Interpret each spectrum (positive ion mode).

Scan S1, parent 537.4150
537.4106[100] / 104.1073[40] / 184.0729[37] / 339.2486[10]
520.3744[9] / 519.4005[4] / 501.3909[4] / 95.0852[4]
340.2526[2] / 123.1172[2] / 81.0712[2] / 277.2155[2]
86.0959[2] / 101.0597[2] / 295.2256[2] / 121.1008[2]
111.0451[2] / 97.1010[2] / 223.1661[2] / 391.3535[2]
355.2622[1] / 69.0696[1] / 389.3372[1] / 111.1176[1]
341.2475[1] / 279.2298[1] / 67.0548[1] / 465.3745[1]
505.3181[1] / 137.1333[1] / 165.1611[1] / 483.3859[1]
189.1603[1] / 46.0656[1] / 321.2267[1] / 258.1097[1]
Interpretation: By mass alone: 123.1172 C9H15+, 104.1073 C5H14NO+, 95.0852 C7H11+. Possible markers: 104.1073 (choline). Formula: undetermined. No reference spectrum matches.

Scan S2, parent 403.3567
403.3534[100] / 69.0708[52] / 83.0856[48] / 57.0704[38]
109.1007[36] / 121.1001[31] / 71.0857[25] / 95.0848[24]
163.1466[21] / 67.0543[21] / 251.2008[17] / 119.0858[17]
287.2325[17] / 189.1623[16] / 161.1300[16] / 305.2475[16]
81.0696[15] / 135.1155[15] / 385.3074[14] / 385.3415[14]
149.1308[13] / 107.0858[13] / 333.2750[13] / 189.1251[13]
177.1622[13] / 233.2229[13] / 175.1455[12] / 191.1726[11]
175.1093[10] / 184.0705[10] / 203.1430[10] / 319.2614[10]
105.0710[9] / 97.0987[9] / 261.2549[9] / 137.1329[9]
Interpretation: Tentative composition C27H47O2+.
Peak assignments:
403.3534: C27H47O2+ precursor
319.2614: C21H35O2+
305.2475: C20H33O2+
251.2008: C16H27O2+
203.1430: C14H19O+
189.1623: C14H21+
177.1622: C13H21+
163.1466: C12H19+
137.1329: C10H17+
135.1155: C10H15+
121.1001: C9H13+
119.0858: C9H11+
109.1007: C8H13+
107.0858: C8H11+
95.0848: C7H11+
83.0856: C6H11+
81.0696: C6H9+
71.0857: C5H11+
69.0708: C5H9+
67.0543: C5H7+
57.0704: C4H9+

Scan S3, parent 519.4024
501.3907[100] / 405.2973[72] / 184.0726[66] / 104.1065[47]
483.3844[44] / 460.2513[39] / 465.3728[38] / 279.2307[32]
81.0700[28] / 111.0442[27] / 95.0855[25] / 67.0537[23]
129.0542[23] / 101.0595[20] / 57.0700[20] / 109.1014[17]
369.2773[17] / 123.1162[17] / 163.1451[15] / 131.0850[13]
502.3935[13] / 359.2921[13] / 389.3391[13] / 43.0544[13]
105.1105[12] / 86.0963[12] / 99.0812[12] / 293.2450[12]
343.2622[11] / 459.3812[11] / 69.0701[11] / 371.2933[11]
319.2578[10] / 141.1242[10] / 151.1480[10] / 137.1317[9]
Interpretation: Precursor loses H2O to 501.3907, 3 H2O to 465.3728, C2H4O2 to 459.3812. By mass alone: 151.1480 C11H19+, 131.0850 C10H11+, 123.1162 C9H15+, 109.1014 C8H13+, 104.1065 C5H14NO+, 99.0812 C6H11O+, 95.0855 C7H11+, 86.0963 C5H12N+, 81.0700 C6H9+, 69.0701 C5H9+, 67.0537 C5H7+, 57.0700 C4H9+, 43.0544 C3H7+. Possible markers: 104.1065 (choline). Formula: undetermined. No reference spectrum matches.

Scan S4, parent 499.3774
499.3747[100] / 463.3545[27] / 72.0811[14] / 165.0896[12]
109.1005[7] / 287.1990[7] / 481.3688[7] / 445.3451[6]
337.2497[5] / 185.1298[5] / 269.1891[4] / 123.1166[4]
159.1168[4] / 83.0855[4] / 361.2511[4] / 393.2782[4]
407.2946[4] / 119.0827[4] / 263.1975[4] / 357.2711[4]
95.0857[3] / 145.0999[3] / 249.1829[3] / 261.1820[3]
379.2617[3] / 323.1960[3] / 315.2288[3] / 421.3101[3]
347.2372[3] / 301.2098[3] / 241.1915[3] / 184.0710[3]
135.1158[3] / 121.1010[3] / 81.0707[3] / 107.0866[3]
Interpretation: Tentative composition C32H51O4+.
Peak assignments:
499.3747: C32H51O4+ precursor
481.3688: C32H49O3+
463.3545: C32H47O2+
445.3451: C32H45O+
421.3101: C29H41O2+
337.2497: C24H33O+
315.2288: C21H31O2+
287.1990: C19H27O2+
269.1891: C19H25O+
249.1829: C16H25O2+
165.0896: C10H13O2+
159.1168: C12H15+
145.0999: C11H13+
135.1158: C10H15+
123.1166: C9H15+
121.1010: C9H13+
109.1005: C8H13+
95.0857: C7H11+
83.0855: C6H11+
81.0707: C6H9+

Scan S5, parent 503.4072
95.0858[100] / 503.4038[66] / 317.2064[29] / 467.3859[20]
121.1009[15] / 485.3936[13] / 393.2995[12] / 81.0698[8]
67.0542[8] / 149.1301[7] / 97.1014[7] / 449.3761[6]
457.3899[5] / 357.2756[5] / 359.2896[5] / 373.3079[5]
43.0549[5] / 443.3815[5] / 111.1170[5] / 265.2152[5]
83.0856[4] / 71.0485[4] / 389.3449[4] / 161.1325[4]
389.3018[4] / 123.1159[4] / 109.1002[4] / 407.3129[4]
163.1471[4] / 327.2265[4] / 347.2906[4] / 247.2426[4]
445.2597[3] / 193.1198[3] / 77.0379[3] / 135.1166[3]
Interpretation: Precursor loses H2O to 485.3936, 2 H2O to 467.3859. By mass alone: 121.1009 C9H13+, 97.1014 C7H13+, 95.0858 C7H11+, 81.0698 C6H9+, 67.0542 C5H7+. Ranked ion formulas (unconfirmed): C27H55N2O6+, score 0.36. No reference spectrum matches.

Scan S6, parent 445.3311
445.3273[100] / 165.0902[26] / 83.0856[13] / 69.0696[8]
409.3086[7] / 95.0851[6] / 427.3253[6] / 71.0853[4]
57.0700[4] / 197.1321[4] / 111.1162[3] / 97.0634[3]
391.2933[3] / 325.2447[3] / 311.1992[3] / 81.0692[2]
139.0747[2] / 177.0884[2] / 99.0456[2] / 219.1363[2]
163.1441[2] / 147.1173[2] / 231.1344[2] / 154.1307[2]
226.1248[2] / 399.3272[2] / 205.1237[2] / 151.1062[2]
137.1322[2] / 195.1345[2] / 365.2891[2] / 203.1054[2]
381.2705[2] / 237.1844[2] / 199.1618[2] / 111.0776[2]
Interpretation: C28H45O4+; most likely C28H44O4 as [M+H]+. No structure assigned.
Structure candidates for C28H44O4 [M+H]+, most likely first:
0.06 CC(C)C(C)CCC(C)C1CCC2C3CC(O)C4CC(=O)C(=O)C(=O)C4(C)C3CCC12C
0.05 CC(CCCC(C)C1CCC2C3C(=O)C=C4CC(O)CCC4(C)C3CCC12C)CC(=O)O
0.89 not listed
Peak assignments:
445.3273: C28H45O4+ precursor
409.3086: C28H41O2+
399.3272: C27H43O2+
237.1844: C15H25O2+
219.1363: C14H19O2+
203.1054: C13H15O2+
197.1321: C15H17+
165.0902: C10H13O2+
147.1173: C11H15+
139.0747: C8H11O2+
137.1322: C10H17+
111.1162: C8H15+
97.0634: C6H9O+
95.0851: C7H11+
83.0856: C6H11+
81.0692: C6H9+
71.0853: C5H11+
69.0696: C5H9+
57.0700: C4H9+

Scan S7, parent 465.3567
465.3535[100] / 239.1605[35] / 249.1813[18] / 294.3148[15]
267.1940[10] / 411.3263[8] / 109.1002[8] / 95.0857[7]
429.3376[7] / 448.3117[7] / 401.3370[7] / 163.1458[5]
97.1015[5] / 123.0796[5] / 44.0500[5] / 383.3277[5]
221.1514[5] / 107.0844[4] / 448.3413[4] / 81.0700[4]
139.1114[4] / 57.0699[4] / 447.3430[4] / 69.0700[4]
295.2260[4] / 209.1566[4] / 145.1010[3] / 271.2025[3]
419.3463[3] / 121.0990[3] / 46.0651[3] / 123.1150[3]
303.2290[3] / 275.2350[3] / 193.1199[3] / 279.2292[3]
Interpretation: Precursor loses H2O to 447.3430, 3 H2O to 411.3263. By mass alone: 145.1010 C11H13+, 97.1015 C7H13+, 95.0857 C7H11+, 81.0700 C6H9+, 69.0700 C5H9+, 57.0699 C4H9+, 46.0651 C2H8N+, 44.0500 C2H6N+. Formula: undetermined. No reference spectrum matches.

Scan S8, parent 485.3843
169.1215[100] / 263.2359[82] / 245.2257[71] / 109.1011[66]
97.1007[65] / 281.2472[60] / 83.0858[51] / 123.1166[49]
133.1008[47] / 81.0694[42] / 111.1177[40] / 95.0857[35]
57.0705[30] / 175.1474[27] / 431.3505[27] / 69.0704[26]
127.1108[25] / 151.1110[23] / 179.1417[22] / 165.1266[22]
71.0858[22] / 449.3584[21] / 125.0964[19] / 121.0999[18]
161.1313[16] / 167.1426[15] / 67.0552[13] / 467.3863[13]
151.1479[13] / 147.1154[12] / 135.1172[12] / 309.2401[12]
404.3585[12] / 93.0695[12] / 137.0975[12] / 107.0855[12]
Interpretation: Precursor loses 3 H2O to 431.3505. Ranked ion formulas (unconfirmed): C28H53O6+, score 0.73. If right, neutral C28H52O6, [M+H]+. If C28H53O6+: assigned ions: 449.3584 C28H49O4+, 431.3505 C28H47O3+, 309.2401 C19H33O3+, 281.2472 C18H33O2+, 263.2359 C18H31O+, 245.2257 C18H29+, 179.1417 C12H19O+, 175.1474 C13H19+, 169.1215 C10H17O2+, 167.1426 C11H19O+, 165.1266 C11H17O+, 161.1313 C12H17+, 151.1479 C11H19+, 151.1110 C10H15O+, 147.1154 C11H15+, 135.1172 C10H15+, 133.1008 C10H13+, 127.1108 C8H15O+, 125.0964 C8H13O+, 123.1166 C9H15+, 121.0999 C9H13+, 111.1177 C8H15+, 109.1011 C8H13+, 107.0855 C8H11+, 97.1007 C7H13+, 95.0857 C7H11+, 93.0695 C7H9+, 83.0858 C6H11+, 81.0694 C6H9+, 71.0858 C5H11+, 69.0704 C5H9+, 67.0552 C5H7+, 57.0705 C4H9+. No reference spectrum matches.

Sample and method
Sample origin: Homo sapiens
Instrument: 6545 Q-TOF LC/MS
Dataset: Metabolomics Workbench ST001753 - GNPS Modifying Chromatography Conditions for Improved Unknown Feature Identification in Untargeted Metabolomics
